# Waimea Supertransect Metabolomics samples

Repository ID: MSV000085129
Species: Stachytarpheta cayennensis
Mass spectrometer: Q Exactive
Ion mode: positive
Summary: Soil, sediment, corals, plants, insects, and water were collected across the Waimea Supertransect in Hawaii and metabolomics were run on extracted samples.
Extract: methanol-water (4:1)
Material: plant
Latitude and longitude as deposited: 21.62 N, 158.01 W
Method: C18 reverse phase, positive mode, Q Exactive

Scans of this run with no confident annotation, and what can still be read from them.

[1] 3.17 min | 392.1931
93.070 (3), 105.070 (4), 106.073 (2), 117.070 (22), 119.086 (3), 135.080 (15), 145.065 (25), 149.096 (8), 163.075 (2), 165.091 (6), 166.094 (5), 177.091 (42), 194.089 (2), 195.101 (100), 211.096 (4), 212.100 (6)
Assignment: Fragments with one fitting formula: 149.096 C10H13O+, 145.065 C10H9O+, 135.080 C9H11O+, 117.070 C9H9+.

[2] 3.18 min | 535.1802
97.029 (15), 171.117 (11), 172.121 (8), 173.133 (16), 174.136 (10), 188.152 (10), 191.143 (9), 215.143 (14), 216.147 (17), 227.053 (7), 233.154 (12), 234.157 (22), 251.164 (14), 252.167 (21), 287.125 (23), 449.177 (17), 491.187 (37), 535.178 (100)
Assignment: Fragments with one fitting formula: 173.133 C13H17+, 171.117 C13H15+, 97.029 C5H5O2+.

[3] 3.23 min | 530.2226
85.029 (4, C4H5O2+), 97.029 (3), 127.039 (3), 140.068 (100), 173.096 (2), 173.132 (2), 189.128 (4), 201.127 (28, C14H17O+), 205.122 (2), 211.112 (3), 213.127 (13, C15H17O+), 217.123 (4), 219.137 (8, C14H19O2+), 229.122 (29, C15H17O2+), 231.138 (31, C15H19O2+), 247.133 (27, C15H19O3+), 265.143 (10, C15H21O4+), 351.126 (3)
Assignment: Best ion formula, uncertain: C24H36NO12+. Another ion of the same compound would help confirm this.

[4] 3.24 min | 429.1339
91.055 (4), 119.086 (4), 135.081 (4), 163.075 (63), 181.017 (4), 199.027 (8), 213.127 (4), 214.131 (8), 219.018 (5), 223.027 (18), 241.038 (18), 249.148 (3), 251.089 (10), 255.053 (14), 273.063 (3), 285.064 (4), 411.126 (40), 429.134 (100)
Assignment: Fragments with one fitting formula: 135.081 C9H11O+, 119.086 C9H11+, 91.055 C7H7+.

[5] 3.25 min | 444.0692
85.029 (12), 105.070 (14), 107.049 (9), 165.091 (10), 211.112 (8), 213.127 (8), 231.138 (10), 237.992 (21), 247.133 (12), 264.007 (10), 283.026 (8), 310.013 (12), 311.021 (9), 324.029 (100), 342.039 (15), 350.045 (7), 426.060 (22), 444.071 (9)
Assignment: Reads as calcium adduct ion (CaC14H25O11Cl+).

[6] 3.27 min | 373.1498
79.055 (10, C6H7+), 81.070 (8, C6H9+), 97.029 (8, C5H5O2+), 105.070 (54, C8H9+), 107.050 (10, C7H7O+), 117.070 (10, C9H9+), 125.060 (27, C7H9O2+), 133.065 (19, C9H9O+), 135.081 (8, C9H11O+), 151.075 (15, C9H11O2+), 165.091 (95, C10H13O2+), 177.091 (7, C11H13O2+), 179.071 (6, C10H11O3+), 181.049 (27, C9H9O4+), 191.070 (15, C11H11O3+), 193.086 (34, C11H13O3+), 195.102 (13, C11H15O3+), 211.096 (100, C11H15O4+)
Assignment: Best ion formula, uncertain: C17H25O9+. Another ion of the same compound would help confirm this.

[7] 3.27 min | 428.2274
143.085 (2), 157.101 (5, C12H13+), 170.109 (3), 171.117 (4, C13H15+), 185.132 (11, C14H17+), 195.117 (3), 198.104 (13, C14H14O+•), 201.127 (10, C14H17O+), 213.127 (100, C15H17O+), 231.138 (61, C15H19O2+), 249.148 (74, C15H21O3+)
Assignment: Tentatively Pteroside D, Cc1cc2c(c(C)c1CCOC1OC(CO)C(O)C(O)C1O)C(=O)C(C)(C)C2O or a related isomer (C21H30O8, [M+NH4]+).
Candidates for C21H30O8 [M+NH4]+, with the chance of each: Pteroside D, Cc1cc2c(c(C)c1CCOC1OC(CO)C(O)C(O)C1O)C(=O)C(C)(C)C2O 0.31; Pteroside A, Cc1cc2c(c(C)c1CCOC1OC(CO)C(O)C(O)C1O)C(=O)C(C)(CO)C2 0.24; Cc1cc2c(c(CO)c1CCOC1OC(CO)C(O)C(O)C1O)C(=O)C(C)C2C 0.04; something else 0.41

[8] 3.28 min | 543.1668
85.029 (22, C4H5O2+), 105.070 (4, C8H9+), 129.055 (6, C6H9O3+), 143.085 (3, C11H11+), 145.101 (4, C11H13+), 157.101 (3, C12H13+), 159.117 (4, C12H15+), 173.132 (6, C13H17+), 177.055 (3, C10H9O3+), 189.164 (5, C14H21+), 199.148 (7, C15H19+), 217.158 (31, C15H21O+), 219.174 (3, C15H23O+), 235.169 (7, C15H23O2+), 253.044 (9), 411.128 (8, C19H23O10+), 417.188 (4), 543.167 (100, C22H32NaO14+ precursor)
Assignment: Ion C22H32NaO14+, likely [M+Na]+ of C22H32O14; structure open. Another ion of the same compound would help confirm this.
